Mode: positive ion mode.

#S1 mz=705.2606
- 175.087, int 23.18 <C10H11N2O+>
- 217.082, int 4.06 <C8H13N2O5+>
- 219.077, int 5.57 <C11H11N2O3+>
- 291.134, int 38.79 <C15H19N2O4+>
- 309.145, int 100.00 <C15H21N2O5+>
- 310.148, int 7.88
- 335.124, int 19.79 <C16H19N2O6+>
- 353.135, int 56.79 <C16H21N2O7+>
- 354.142, int 9.42
Interpretation: [2M+H]+ of C16H20N2O7; best candidate, uncertain: Cc1cc2nc(C(=O)O)c(=O)n(CC(O)C(O)C(O)CO)c2cc1C. This ion alone may not settle the call. Retention 2.4 min.

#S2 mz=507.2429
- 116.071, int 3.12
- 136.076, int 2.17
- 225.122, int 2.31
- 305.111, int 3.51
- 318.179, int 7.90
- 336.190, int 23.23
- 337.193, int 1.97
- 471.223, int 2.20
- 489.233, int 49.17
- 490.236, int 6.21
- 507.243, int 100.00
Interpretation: Formula candidates: C22H36N4NaO8+, score 0.32; C24H35N4O8+, score 0.11. Losses from the precursor: H2O to 489.233. Fragments with one fitting formula: 116.071 C5H10NO2+. Retention 2.5 min.

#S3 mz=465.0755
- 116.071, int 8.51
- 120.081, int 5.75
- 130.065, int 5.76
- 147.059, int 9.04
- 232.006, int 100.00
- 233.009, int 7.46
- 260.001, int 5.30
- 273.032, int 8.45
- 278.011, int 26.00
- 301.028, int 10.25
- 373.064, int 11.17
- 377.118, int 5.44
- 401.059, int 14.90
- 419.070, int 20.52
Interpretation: Formula candidates: C23H17N2O7S+, score 0.37; C20H18FN2O8S+, score 0.18. Losses from the precursor: CH2O2 to 419.070, CH2O2 + H2O to 401.059. Fragments with one fitting formula: 130.065 C9H8N+, 120.081 C8H10N+, 116.071 C5H10NO2+. Retention 2.8 min.

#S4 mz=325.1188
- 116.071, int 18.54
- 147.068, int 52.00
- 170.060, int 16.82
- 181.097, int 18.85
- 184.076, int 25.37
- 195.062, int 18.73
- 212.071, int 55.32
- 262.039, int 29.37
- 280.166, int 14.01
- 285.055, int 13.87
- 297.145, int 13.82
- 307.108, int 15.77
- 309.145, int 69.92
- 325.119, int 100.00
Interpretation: Losses from the precursor: H2O to 307.108. Fragments with one fitting formula: 116.071 C5H10NO2+. Retention 2.9 min.

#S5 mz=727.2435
- 132.102, int 5.66 <C6H14NO2+>
- 211.085, int 100.00 <C11H12N2NaO+>
- 212.088, int 4.89
- 303.132, int 17.31 <C14H20N2NaO4+>
- 313.116, int 4.27
- 331.127, int 46.63
- 332.130, int 4.80
- 375.117, int 8.87
Interpretation: [2M+Na]+ of C16H20N2O7; best candidate, uncertain: Cc1cc2nc(C(=O)O)c(=O)n(CC(O)C(O)C(O)CO)c2cc1C. This ion alone may not settle the call. Retention 2.4 min.

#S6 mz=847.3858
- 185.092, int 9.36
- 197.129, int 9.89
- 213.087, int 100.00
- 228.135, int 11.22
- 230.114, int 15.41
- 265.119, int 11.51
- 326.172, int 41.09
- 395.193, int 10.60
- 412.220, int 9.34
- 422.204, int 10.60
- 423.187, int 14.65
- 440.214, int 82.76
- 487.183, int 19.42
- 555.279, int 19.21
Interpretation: Not annotated. Retention 2.7 min.

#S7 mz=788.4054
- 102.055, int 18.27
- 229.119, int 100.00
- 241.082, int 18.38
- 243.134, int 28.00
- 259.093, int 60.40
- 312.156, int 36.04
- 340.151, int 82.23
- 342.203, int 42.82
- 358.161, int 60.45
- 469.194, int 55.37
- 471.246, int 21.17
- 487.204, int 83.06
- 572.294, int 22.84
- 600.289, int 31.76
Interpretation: Fragments with one fitting formula: 102.055 C4H8NO2+. Retention 2.9 min.

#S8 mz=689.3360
- 102.055, int 42.21 <C4H8NO2+>
- 148.061, int 8.12 <C5H10NO4+>
- 187.072, int 39.99 <C7H11N2O4+>
- 197.129, int 66.70 <C10H17N2O2+>
- 205.082, int 12.98
- 215.139, int 70.41 <C10H19N2O3+>
- 225.124, int 86.52 <C11H17N2O3+>
- 243.134, int 100.00
- 259.093, int 10.17
- 318.166, int 9.80 <C13H24N3O6+>
- 326.172, int 15.44 <C15H24N3O5+>
- 354.167, int 72.85 <C16H24N3O6+>
- 372.177, int 68.75 <C16H26N3O7+>
- 373.181, int 9.23
Interpretation: Best ion formula, uncertain: C29H49N6O13+. Retention 2.5 min.
Candidates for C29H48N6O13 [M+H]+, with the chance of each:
- 10% CCC(C)C(NC(=O)C(CCC(=O)O)NC(=O)CNC(=O)C(CCC(=O)O)NC(=O)C(CC(C)C)NC(=O)C(N)CCC(=O)O)C(=O)O (in silico)
- 6% CCC(C)C(NC(=O)C(N)CCC(=O)O)C(=O)NC(C(=O)NC(CCC(=O)O)C(=O)NC(C)C(=O)NC(CCC(=O)O)C(=O)O)C(C)C
- 3% CCC(C)C(N)C(=O)NC(C(=O)NC(CCC(=O)O)C(=O)NC(CC(=O)O)C(=O)NC(CCC(=O)O)C(=O)NC(C)C(=O)O)C(C)CC
- 81% not listed

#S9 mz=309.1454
- 120.081, int 8.39 <C8H10N+ loss of C7H11NO5>
- 175.087, int 100.00 <C10H11N2O+ loss of C5H10O4>
- 176.090, int 6.75
- 176.107, int 12.35 <C11H14NO+ loss of C4H7NO4>
- 189.102, int 7.03 <C11H13N2O+ loss of C4H8O4>
- 205.097, int 13.60 <C11H13N2O2+ loss of C4H8O3>
- 216.102, int 16.47 <C13H14NO2+ loss of C2H7NO3>
- 221.129, int 6.52 <C12H17N2O2+ loss of C3H4O3>
- 239.139, int 8.46 <C12H19N2O3+ loss of C3H2O2>
- 262.108, int 23.61 <C14H16NO4+ loss of CH5NO>
- 263.112, int 8.87
- 267.134, int 6.78 <C13H19N2O4+ loss of C2H2O>
- 291.134, int 56.25 <C15H19N2O4+ loss of H2O>
- 309.145, int 99.46 <C15H21N2O5+ (precursor)>
Interpretation: Best ion formula, uncertain: C15H21N2O5+. This spectrum alone may not be enough to confirm it. Retention 2.4 min.
Candidates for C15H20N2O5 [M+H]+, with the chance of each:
- 30% Caffeoyl lysine, NC(CCCCNC(=O)C=Cc1ccc(O)c(O)c1)C(=O)O
- 4% NCCCCC(NC(=O)C=Cc1ccc(O)c(O)c1)C(=O)O (in silico)
- 66% not listed

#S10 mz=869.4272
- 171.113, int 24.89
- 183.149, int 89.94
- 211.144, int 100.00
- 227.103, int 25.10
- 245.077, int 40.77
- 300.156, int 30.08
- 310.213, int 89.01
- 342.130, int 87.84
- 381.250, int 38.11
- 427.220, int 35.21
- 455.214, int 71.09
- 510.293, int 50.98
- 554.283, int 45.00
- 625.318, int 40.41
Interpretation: Fragments with one fitting formula: 171.113 C8H15N2O2+. Retention 2.6 min.

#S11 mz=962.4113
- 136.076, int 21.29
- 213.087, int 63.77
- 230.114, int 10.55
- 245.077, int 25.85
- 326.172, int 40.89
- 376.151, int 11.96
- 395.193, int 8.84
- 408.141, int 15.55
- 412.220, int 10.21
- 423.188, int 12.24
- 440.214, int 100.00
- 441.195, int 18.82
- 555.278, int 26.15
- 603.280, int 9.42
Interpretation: Fragments with one fitting formula: 136.076 C8H10NO+. Retention 2.7 min.

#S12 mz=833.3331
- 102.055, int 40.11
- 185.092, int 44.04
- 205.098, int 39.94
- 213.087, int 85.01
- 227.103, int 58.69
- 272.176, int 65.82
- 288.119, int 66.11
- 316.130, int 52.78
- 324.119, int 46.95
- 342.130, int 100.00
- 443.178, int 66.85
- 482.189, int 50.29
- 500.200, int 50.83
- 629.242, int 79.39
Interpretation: Fragments with one fitting formula: 102.055 C4H8NO2+. Retention 2.6 min.

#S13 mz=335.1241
- 147.092, int 23.29 <C9H11N2+ loss of C7H8O6>
- 175.087, int 66.16 <C10H11N2O+ loss of C6H8O5>
- 189.103, int 21.24 <C11H13N2O+ loss of C5H6O5>
- 192.102, int 96.68 <C11H14NO2+ loss of C5H5NO4>
- 217.098, int 20.52 <C12H13N2O2+ loss of C4H6O4>
- 235.108, int 20.68 <C12H15N2O3+ loss of C4H4O3>
- 245.092, int 20.26 <C13H13N2O3+ loss of C3H6O3>
- 247.144, int 22.62 <C14H19N2O2+ loss of C2O4>
- 260.092, int 52.88 <C14H14NO4+ loss of C2H5NO2>
- 261.096, int 20.26
- 271.129, int 22.03
- 291.134, int 100.00 <C15H19N2O4+ loss of CO2>
- 318.182, int 43.53
- 335.125, int 50.83 <C16H19N2O6+ (precursor)>
Interpretation: Best ion formula, uncertain: C16H19N2O6+. Retention 2.4 min.
Candidates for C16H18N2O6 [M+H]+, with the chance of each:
- 23% Succinimidyl 4-(N-maleimidomethyl)cyclohexane-1-carboxylate, O=C(ON1C(=O)CCC1=O)C1CCC(CN2C(=O)C=CC2=O)CC1
- 77% not listed

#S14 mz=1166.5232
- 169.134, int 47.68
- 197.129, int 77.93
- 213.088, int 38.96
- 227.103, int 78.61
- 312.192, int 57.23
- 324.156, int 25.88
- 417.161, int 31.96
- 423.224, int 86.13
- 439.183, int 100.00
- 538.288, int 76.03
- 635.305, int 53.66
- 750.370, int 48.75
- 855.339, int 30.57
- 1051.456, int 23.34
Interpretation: Fragments with one fitting formula: 169.134 C9H17N2O+. Retention 2.5 min.

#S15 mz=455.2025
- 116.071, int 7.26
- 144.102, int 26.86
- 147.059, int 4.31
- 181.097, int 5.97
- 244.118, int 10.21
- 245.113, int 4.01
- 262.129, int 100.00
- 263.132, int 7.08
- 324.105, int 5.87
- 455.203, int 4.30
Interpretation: Fragments with one fitting formula: 144.102 C7H14NO2+, 116.071 C5H10NO2+. Retention 2.5 min.

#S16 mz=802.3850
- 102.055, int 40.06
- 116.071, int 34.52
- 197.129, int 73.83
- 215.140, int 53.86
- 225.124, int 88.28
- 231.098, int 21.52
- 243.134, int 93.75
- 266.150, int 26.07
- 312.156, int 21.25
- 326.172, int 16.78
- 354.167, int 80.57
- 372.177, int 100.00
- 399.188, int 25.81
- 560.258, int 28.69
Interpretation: Fragments with one fitting formula: 116.071 C5H10NO2+, 102.055 C4H8NO2+. Retention 2.7 min.

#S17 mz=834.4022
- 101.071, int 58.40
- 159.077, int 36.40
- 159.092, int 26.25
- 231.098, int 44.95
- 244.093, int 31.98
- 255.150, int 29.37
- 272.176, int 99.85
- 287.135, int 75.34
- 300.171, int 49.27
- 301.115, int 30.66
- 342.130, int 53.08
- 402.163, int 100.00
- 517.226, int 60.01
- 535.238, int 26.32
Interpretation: Fragments with one fitting formula: 159.092 C10H11N2+, 101.071 C4H9N2O+. Retention 2.7 min.

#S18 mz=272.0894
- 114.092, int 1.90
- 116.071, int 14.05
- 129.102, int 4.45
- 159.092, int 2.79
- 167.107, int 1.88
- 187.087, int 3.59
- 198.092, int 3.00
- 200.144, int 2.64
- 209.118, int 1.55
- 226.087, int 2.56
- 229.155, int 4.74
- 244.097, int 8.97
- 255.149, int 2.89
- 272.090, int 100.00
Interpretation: Composition C13H15NNaO4+; not identified further. This ion alone may not settle the call. Retention 2.6 min.

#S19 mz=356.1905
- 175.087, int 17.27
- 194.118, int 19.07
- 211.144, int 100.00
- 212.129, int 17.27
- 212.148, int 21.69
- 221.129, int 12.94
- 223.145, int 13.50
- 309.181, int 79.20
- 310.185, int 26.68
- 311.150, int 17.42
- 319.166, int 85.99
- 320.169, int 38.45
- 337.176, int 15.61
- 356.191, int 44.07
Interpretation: Best ion formula, uncertain: C14H30NO9+. This spectrum alone may not be enough to confirm it. Retention 2.4 min.

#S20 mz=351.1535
- 116.071, int 1.89 <C5H10NO2+>
- 120.081, int 3.24 <C8H10N+>
- 138.053, int 15.25 <C5H9NNaO2+>
- 154.084, int 4.74 <C6H13NNaO2+ loss of C9H11NO4>
- 157.134, int 26.32 <C8H17N2O+ loss of C7H7NaO5>
- 158.137, int 3.37
- 166.087, int 3.71 <C9H12NO2+ loss of C6H12NNaO4>
- 185.129, int 3.51 <C9H17N2O2+ loss of C6H7NaO4>
- 251.137, int 43.87 <C11H20N2NaO3+ loss of C4H4O3>
- 252.140, int 2.70
- 254.100, int 40.06 <C10H17NNaO5+ loss of C5H7NO>
- 255.104, int 2.10
- 351.153, int 100.00 <C15H24N2NaO6+ (precursor)>
Interpretation: Best ion formula, uncertain: C15H24N2NaO6+. Likely class: Carboxylic acids and derivatives. Retention 2.8 min.

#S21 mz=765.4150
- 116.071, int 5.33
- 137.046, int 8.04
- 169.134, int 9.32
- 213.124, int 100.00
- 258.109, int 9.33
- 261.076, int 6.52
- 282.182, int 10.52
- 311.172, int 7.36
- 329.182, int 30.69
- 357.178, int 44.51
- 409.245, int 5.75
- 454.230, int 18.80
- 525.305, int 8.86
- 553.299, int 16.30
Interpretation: Fragments with one fitting formula: 169.134 C9H17N2O+, 116.071 C5H10NO2+. Retention 2.5 min.

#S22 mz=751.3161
- 136.076, int 23.79 <C8H10NO+>
- 185.092, int 10.70 <C8H13N2O3+>
- 213.087, int 57.67
- 217.082, int 9.31
- 231.098, int 4.25
- 245.077, int 25.85
- 247.129, int 10.71
- 326.171, int 5.18 <C15H24N3O5+>
- 344.182, int 100.00 <C15H26N3O6+>
- 345.186, int 9.47
- 507.246, int 8.99
Interpretation: Tentatively CC(C)C(NC(=O)C(N)CCC(=O)O)C(=O)NC(CC(=O)O)C(=O)N1CCCC1C(=O)NC(CCC(=O)O)C(=O)NC(Cc1ccc(O)cc1)C(=O)O or a related isomer (C33H46N6O14, [M+H]+). Likely class: Polypeptides. Retention 2.8 min.

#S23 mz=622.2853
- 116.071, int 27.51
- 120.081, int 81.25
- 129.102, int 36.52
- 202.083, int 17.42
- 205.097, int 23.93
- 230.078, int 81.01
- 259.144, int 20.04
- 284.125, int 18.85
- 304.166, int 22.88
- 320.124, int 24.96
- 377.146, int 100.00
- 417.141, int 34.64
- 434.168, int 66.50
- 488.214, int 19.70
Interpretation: Fragments with one fitting formula: 129.102 C6H13N2O+, 120.081 C8H10N+, 116.071 C5H10NO2+. Retention 2.4 min.

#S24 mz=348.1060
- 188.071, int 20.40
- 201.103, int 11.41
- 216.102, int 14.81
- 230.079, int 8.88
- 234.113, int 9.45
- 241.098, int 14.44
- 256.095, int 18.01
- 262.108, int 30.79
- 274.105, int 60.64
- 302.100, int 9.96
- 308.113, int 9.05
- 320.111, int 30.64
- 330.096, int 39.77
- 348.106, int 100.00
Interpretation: Formula candidates: C15H19NNaO7+, score 0.79. Top candidate: [M+Na]+ of C15H19NO7. If C15H19NNaO7+: fragments: 330.096 C15H17NNaO6+, 320.111 C14H19NNaO6+, 308.113 C15H18NO6+, 302.100 C14H17NNaO5+, 274.105 C13H17NNaO4+, 262.108 C14H16NO4+, 256.095 C13H15NNaO3+, 234.113 C13H16NO3+, 230.079 C11H13NNaO3+, 216.102 C13H14NO2+, 188.071 C11H10NO2+. Losses from the precursor: H2O to 330.096, CO to 320.111, CH2O2 to 302.100, C2H2O3 to 274.105. Retention 2.7 min.

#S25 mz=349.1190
- 122.060, int 27.37 <C7H8NO+>
- 130.065, int 14.75 <C9H8N+>
- 146.060, int 8.91 <C9H8NO+>
- 157.134, int 5.64
- 160.076, int 12.83 <C10H10NO+ loss of C10H7NO3>
- 162.055, int 5.14 <C9H8NO2+ loss of C11H9NO2>
- 186.089, int 10.93
- 188.071, int 15.14 <C11H10NO2+ loss of C9H7NO2>
- 200.071, int 5.31 <C12H10NO2+ loss of C8H7NO2>
- 228.066, int 16.36 <C13H10NO3+ loss of C7H7NO>
- 235.108, int 10.86
- 240.066, int 7.57 <C14H10NO3+ loss of C6H7NO>
- 331.108, int 6.51 <C20H15N2O3+ loss of H2O>
- 349.119, int 100.00 <C20H17N2O4+ (precursor)>
Interpretation: Best ion formula, uncertain: C20H17N2O4+. Retention 3.0 min.

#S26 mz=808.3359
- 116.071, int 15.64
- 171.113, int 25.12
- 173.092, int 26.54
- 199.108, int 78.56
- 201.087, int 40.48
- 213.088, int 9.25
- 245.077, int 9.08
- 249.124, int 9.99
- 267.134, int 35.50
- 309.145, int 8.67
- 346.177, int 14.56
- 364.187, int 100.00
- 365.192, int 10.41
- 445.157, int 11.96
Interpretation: Fragments with one fitting formula: 116.071 C5H10NO2+. Retention 2.4 min.

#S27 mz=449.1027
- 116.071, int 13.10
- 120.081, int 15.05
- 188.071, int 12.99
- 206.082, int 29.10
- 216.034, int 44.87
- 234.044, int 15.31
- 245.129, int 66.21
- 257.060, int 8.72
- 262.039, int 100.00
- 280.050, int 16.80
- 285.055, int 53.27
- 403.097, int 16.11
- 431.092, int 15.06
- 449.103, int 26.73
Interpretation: Formula candidates: C22H23Cl2N2O4+, score 0.33; C20H21N2O8S+, score 0.27; C20H23N2O6P2+, score 0.11. Losses from the precursor: H2O to 431.092, CH2O2 to 403.097. Fragments with one fitting formula: 120.081 C8H10N+, 116.071 C5H10NO2+. Retention 2.8 min.

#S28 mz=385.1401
- 110.060, int 47.07 <C6H8NO+>
- 146.060, int 19.42 <C9H8NO+>
- 160.076, int 19.86 <C10H10NO+>
- 162.055, int 30.83 <C9H8NO2+>
- 178.087, int 60.69 <C10H12NO2+>
- 188.071, int 23.82 <C11H10NO2+ loss of C9H11NO4>
- 206.082, int 100.00 <C11H12NO3+ loss of C9H9NO3>
- 240.066, int 22.62 <C14H10NO3+ loss of C6H11NO3>
- 244.061, int 22.75 <C13H10NO4+ loss of C7H11NO2>
- 258.076, int 79.59 <C14H12NO4+ loss of C6H9NO2>
- 276.087, int 40.70 <C14H14NO5+ loss of C6H7NO>
- 349.119, int 27.81 <C20H17N2O4+ loss of 2 H2O>
- 367.130, int 33.74 <C20H19N2O5+ loss of H2O>
- 385.140, int 41.58 <C20H21N2O6+ (precursor)>
Interpretation: Ion C20H21N2O6+, likely [M+H]+ of C20H20N2O6; structure open. Retention 2.9 min.

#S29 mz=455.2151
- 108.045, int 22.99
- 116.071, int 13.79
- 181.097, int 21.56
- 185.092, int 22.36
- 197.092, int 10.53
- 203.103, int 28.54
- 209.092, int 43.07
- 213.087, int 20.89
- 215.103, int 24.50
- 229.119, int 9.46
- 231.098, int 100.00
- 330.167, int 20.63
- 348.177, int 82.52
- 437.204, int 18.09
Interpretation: Formula candidates: C23H32N2NaO6+, score 0.32. Losses from the precursor: H2O to 437.204. Fragments with one fitting formula: 116.071 C5H10NO2+, 108.045 C6H6NO+. Retention 3.0 min.

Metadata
Sample origin: Streptomyces sp.
Instrument: Q Exactive
Study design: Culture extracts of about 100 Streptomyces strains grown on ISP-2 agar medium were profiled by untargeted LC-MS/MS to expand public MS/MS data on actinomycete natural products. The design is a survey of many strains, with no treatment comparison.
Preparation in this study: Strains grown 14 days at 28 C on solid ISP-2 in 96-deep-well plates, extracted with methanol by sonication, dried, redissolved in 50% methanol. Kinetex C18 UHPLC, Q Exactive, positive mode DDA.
Medium: ISP-2 agar
Material: culture extract
Extract: methanol
Method: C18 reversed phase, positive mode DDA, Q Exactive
Time: 14 days
Dataset: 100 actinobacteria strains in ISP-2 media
